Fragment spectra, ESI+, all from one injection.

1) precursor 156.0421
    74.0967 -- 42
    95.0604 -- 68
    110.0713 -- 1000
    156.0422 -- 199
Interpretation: Reads as inorganic or metal-containing ion. A better scan would help confirm this. Retention 13 s.

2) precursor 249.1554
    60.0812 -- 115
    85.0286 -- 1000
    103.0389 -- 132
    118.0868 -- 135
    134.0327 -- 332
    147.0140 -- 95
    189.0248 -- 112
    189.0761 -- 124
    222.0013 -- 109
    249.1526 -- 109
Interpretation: By mass alone: 118.0868 C5H12NO2+, 60.0812 C3H10N+. Retention 19 s.

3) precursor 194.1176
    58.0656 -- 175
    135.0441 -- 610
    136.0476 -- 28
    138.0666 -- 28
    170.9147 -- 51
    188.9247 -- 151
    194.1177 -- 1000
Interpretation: [M]+ of C11H16NO2; a weak lead is (4-carboxyphenyl)methyl-trimethylazanium, C[N+](C)(C)Cc1ccc(C(=O)O)cc1 or something close to it. Class: Benzene and substituted derivatives. Retention 3 s.
Candidates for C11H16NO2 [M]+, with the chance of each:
- (4-carboxyphenyl)methyl-trimethylazanium, C[N+](C)(C)Cc1ccc(C(=O)O)cc1: 0.39
- (3-carboxyphenyl)methyl-trimethylazanium, C[N+](C)(C)Cc1cccc(C(=O)O)c1: 0.03
- something else: 0.58
Peak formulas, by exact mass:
- 194.1177 precursor
- 135.0441 C8H7O2+ (loss of C3H9N)
- 58.0656 C3H8N+

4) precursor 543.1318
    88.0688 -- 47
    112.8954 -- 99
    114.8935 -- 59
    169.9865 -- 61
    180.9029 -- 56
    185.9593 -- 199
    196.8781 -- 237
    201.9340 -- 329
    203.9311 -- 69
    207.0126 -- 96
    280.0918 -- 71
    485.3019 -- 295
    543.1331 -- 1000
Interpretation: The ion is C21H28NaO15+. A better scan would help confirm this. Some main peaks are unassigned, so the spectrum may be mixed. Retention 16 s.

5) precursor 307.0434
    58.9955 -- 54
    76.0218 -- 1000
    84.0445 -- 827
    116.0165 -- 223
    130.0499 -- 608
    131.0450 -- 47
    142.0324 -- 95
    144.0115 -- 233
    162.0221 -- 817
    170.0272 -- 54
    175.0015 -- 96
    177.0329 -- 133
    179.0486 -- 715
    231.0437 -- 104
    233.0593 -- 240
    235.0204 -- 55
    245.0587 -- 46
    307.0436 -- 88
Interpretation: By mass alone: 130.0499 C5H8NO3+, 84.0445 C4H6NO+. Often a marker: 84.0445 (glutamate or glutamine fragment); isomers are possible. Retention 17 s.

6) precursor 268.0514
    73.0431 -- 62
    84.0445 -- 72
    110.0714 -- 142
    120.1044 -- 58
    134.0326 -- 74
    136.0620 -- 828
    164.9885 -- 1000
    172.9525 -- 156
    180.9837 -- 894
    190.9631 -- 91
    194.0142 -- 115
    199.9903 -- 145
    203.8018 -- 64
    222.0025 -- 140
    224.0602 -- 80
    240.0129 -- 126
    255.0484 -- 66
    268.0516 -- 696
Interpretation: Likely Ergothioneine, C[N+](C)(C)C(Cc1cnc([S-])[nH]1)C(=O)O (C9H15N3O2S, [M+K]+). Another ion of the same compound would help confirm this. Retention 19 s.
Peak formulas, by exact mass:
- 268.0516 precursor
- 199.9903 C4H7KN3O2S+ (loss of C5H8)
- 194.0142 C6H9KN3S+ (loss of C3H6O2)
- 180.9837 C5H6KN2OS+ (loss of C4H9NO)
- 164.9885 C5H6KN2S+
- 110.0714 C5H8N3+ histidine immonium
- 84.0445 C4H6NO+

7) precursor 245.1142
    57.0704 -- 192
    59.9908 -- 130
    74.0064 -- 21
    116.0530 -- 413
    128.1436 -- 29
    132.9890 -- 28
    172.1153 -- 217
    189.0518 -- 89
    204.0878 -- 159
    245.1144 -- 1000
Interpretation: Tentative composition C11H21N2S2+. Retention 2 s.
Peak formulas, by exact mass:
- 245.1144 precursor
- 204.0878 C9H18NS2+ (loss of C2H3N)
- 189.0518 C7H13N2S2+ (loss of C4H8)
- 172.1153 C9H18NS+ (loss of C2H3NS)
- 132.9890 C3H5N2S2+
- 128.1436 C8H18N+
- 116.0530 C5H10NS+
- 74.0064 C2H4NS+
- 59.9908 CH2NS+
- 57.0704 C4H9+

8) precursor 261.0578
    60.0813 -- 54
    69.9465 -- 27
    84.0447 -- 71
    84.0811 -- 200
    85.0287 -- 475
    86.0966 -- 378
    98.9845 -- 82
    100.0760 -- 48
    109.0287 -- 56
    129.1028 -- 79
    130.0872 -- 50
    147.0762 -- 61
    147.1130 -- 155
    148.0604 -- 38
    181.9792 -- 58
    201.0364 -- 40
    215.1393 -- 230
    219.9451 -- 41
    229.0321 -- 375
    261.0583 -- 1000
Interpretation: Mass differences fit CH4O to 229.0321. By mass alone: 109.0287 C6H5O2+, 85.0287 C4H5O2+, 84.0447 C4H6NO+, 60.0813 C3H10N+. Often a marker: 85.0287 (the acylcarnitine marker), 84.0447 (glutamate or glutamine fragment); isomers are possible. Retention 22 s.

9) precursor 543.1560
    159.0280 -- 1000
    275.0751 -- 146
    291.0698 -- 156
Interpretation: Tentative composition C19H26N8O9P+. What was isolated is the M+2 isotope of that ion. Retention 23 s.

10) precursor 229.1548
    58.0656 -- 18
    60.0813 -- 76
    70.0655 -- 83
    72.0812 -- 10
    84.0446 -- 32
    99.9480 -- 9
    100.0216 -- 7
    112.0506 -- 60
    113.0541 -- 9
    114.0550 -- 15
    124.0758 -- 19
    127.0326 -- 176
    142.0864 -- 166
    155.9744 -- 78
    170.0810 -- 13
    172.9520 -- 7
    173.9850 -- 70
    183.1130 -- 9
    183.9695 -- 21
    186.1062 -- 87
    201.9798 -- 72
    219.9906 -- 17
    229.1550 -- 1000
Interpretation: The ion is C11H21N2O3+. A better scan would help confirm this. Retention 21 s.

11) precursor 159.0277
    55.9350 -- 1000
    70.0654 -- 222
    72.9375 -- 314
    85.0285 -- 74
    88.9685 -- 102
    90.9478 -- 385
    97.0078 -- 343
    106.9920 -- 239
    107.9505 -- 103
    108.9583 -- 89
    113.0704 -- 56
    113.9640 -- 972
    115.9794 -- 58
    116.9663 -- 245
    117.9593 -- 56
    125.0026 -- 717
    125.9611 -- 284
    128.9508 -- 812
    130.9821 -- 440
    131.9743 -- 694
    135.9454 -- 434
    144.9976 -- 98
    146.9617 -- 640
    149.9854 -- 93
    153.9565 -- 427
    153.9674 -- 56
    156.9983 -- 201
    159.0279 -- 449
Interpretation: Reads as inorganic or metal-containing ion. A better scan would help confirm this. Retention 25 s.

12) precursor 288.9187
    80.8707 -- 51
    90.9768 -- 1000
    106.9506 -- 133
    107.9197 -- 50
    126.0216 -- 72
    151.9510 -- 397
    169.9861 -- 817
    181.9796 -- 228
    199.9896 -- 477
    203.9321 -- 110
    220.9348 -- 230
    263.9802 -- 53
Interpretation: Reads as inorganic or metal-containing ion. Retention 14 s.

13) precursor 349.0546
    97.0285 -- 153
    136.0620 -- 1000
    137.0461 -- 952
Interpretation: Tentatively Inosine-5'-monophosphate, O=c1nc[nH]c2c1ncn2C1OC(COP(=O)(O)O)C(O)C1O (C10H13N4O8P, [M+H]+). Retention 19 s.
Candidates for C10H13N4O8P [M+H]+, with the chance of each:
- Inosine-5'-monophosphate, O=c1nc[nH]c2c1ncn2C1OC(COP(=O)(O)O)C(O)C1O: 0.67
- something else: 0.33
Peak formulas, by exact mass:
- 137.0461 C5H5N4O+
- 97.0285 C5H5O2+

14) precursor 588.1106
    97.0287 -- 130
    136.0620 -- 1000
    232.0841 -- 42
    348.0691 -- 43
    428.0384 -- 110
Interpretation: Likely CCOC1OC(COP(=O)(O)OP(=O)(O)OCC2OC(n3cnc4c(N)ncnc43)C(O)C2O)C(O)C1O or a close isomer (C17H27N5O14P2, [M+H]+). Class: Purine nucleotides. Retention 21 s.
Candidates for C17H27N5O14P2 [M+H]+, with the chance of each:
- CCOC1OC(COP(=O)(O)OP(=O)(O)OCC2OC(n3cnc4c(N)ncnc43)C(O)C2O)C(O)C1O: 0.70
- something else: 0.30
Peak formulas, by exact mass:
- 136.0620 C5H6N5+
- 97.0287 C5H5O2+

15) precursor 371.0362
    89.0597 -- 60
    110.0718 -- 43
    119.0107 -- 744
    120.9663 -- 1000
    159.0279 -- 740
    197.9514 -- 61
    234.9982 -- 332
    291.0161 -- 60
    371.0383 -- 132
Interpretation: Likely Inosine-5'-monophosphate, O=c1nc[nH]c2c1ncn2C1OC(COP(=O)(O)O)C(O)C1O (C10H13N4O8P, [M+Na]+). Class: Purine nucleotides. Retention 19 s.
Candidates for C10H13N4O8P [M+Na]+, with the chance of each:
- Inosine-5'-monophosphate, O=c1nc[nH]c2c1ncn2C1OC(COP(=O)(O)O)C(O)C1O: 0.73
- something else: 0.27
Peak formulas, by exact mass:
- 371.0383 precursor
- 159.0279 C5H4N4NaO+
- 119.0107 C5H4NaO2+
- 110.0718 C5H8N3+
- 89.0597 C4H9O2+

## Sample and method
Species: Mus musculus
Mass spectrometer: Q Exactive
Extract: methanol-water (1:1)
Method: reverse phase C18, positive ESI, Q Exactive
Dataset: ABX 3D Mouse Plates 1-16
